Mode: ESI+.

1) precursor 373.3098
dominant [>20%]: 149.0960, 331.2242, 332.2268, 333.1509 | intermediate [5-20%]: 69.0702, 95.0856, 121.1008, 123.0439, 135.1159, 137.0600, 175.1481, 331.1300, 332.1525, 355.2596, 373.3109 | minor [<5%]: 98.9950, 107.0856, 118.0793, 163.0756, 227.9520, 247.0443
Composition C25H41O2+; not identified further. This ion alone may not settle the call. Much of the strong signal is not assigned to this ion. Eluted at 7.5 min.

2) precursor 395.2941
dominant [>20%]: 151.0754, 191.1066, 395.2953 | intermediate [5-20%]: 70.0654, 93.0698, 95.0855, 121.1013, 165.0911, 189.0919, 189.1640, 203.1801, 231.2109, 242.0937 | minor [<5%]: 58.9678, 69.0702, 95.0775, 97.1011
By mass alone: 121.1013 C9H13+, 95.0855 C7H11+, 93.0698 C7H9+, 70.0654 C4H8N+. Eluted at 7.6 min.

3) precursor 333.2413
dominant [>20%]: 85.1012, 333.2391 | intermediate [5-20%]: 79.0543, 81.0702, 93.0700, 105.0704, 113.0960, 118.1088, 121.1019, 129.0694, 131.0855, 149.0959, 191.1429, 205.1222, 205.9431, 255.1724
Formula candidates: C21H33O3+ (77% of fragment height). Assuming C21H33O3+: main product ions: 205.1222 C13H17O2+, 191.1429 C13H19O+, 149.0959 C10H13O+, 131.0855 C10H11+, 129.0694 C10H9+, 121.1019 C9H13+, 113.0960 C7H13O+, 105.0704 C8H9+, 93.0700 C7H9+, 85.1012 C6H13+, 81.0702 C6H9+, 79.0543 C6H7+. Eluted at 7.7 min.

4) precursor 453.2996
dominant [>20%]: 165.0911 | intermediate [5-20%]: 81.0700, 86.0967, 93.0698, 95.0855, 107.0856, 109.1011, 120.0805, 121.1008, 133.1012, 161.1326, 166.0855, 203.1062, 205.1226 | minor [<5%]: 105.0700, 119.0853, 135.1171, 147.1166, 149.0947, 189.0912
By mass alone: 161.1326 C12H17+, 133.1012 C10H13+, 121.1008 C9H13+, 120.0805 C8H10N+, 109.1011 C8H13+, 107.0856 C8H11+, 95.0855 C7H11+, 93.0698 C7H9+, 86.0967 C5H12N+, 81.0700 C6H9+. Eluted at 7.8 min.

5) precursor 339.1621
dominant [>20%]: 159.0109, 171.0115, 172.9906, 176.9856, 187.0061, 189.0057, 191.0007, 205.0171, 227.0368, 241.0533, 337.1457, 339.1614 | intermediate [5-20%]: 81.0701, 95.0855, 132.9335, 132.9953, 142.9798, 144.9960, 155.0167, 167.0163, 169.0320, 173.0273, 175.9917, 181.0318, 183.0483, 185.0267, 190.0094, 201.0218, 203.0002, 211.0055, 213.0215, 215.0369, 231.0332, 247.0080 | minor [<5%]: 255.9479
By mass alone: 95.0855 C7H11+, 81.0701 C6H9+. Eluted at 7.9 min.

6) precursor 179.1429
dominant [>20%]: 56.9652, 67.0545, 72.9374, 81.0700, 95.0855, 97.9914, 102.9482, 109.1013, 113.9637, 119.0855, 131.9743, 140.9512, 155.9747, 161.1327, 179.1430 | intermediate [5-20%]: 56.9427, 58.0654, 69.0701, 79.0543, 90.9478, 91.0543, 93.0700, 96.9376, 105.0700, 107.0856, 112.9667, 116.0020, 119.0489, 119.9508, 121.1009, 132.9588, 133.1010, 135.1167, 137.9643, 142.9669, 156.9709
Ion formula probably C12H19O+. Possibly formed in the source. Much of the strong signal is not assigned to this ion. Eluted at 7.9 min.

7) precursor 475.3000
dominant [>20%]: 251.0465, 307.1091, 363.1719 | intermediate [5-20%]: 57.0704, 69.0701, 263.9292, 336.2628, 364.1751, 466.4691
By mass alone: 69.0701 C5H9+, 57.0704 C4H9+. Eluted at 7.9 min.

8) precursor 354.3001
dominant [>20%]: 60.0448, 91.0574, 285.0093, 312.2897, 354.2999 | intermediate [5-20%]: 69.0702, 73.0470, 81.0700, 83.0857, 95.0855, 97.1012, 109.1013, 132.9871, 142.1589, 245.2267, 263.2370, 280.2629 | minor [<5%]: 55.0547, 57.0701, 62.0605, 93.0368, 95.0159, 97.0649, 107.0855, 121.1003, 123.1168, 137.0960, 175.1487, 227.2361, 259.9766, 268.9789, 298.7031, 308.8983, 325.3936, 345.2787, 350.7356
Composition C21H40NO3+; not identified further. A better scan would help confirm this. (p = 0.92). Eluted at 8.2 min.
Possible structures (probability): methyl 10-acetamido-9-hydroxyoctadecanoate, CCCCCCCCC(NC(C)=O)C(O)CCCCCCCC(=O)OC as [M+H-H2O]+: 14%; CCCCCCCCC1N=C(C)OC1CCCCCCCC(=O)OC as [M+H]+: 6%; methyl 8-[(2S,3R)-1-acetyl-3-octylaziridin-2-yl]octanoate, CCCCCCCCC1C(CCCCCCCC(=O)OC)N1C(C)=O as [M+H]+: 6%; CCCCCCCCC1OC(C)=NC1CCCCCCCC(=O)OC as [M+H]+: 5%; not listed: 69%
Peak assignments: m/z 55.0547 C4H7+; m/z 57.0701 C4H9+; m/z 60.0448 C2H6NO+; m/z 62.0605 C2H8NO+; m/z 69.0702 C5H9+; m/z 81.0700 C6H9+; m/z 83.0857 C6H11+; m/z 95.0855 C7H11+; m/z 97.0649 C6H9O+; m/z 97.1012 C7H13+; m/z 107.0855 C8H11+; m/z 109.1013 C8H13+; m/z 121.1003 C9H13+; m/z 123.1168 C9H15+; m/z 137.0960 C9H13O+; m/z 142.1589 C9H20N+; m/z 175.1487 C13H19+; m/z 227.2361 C15H31O+; m/z 245.2267 C18H29+; m/z 263.2370 C18H31O+ (loss of C3H9NO2); m/z 280.2629 C18H34NO+ (loss of C3H6O2); m/z 312.2897 C19H38NO2+ (loss of C2H2O); m/z 354.2999 C21H40NO3+ precursor

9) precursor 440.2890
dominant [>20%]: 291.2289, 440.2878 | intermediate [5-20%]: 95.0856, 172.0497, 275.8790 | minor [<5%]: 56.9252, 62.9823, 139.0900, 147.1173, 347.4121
By mass alone: 147.1173 C11H15+, 95.0856 C7H11+. Eluted at 8.4 min.

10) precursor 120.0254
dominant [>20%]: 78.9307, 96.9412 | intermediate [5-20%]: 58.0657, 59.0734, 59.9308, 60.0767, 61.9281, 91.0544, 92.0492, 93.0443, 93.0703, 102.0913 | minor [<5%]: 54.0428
Likely inorganic or metal-containing ion. (p = 0.80). Eluted at 11.9 min.

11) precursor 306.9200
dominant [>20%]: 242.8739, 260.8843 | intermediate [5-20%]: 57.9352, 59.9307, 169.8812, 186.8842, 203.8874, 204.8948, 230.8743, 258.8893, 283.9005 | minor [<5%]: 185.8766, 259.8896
Likely inorganic or metal-containing ion. (p = 0.80). Eluted at 12.0 min.

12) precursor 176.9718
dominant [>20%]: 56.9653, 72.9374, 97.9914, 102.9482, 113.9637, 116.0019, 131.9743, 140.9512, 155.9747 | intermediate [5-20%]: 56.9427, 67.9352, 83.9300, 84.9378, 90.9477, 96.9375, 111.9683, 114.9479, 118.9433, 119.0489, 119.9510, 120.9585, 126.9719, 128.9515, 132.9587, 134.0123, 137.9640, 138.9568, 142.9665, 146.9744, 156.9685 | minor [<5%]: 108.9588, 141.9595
Likely inorganic or metal-containing ion. (p = 0.80). Eluted at 12.2 min.

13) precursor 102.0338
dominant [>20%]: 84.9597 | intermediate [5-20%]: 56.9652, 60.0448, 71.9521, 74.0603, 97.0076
Not annotated. Eluted at 12.4 min.

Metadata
Sample origin: Homo sapiens
Instrument: Q Exactive
Preparation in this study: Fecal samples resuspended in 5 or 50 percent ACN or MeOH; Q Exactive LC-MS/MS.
Material: feces
Extract: 50% methanol
Dataset: Fecal characterization test dataset
Repository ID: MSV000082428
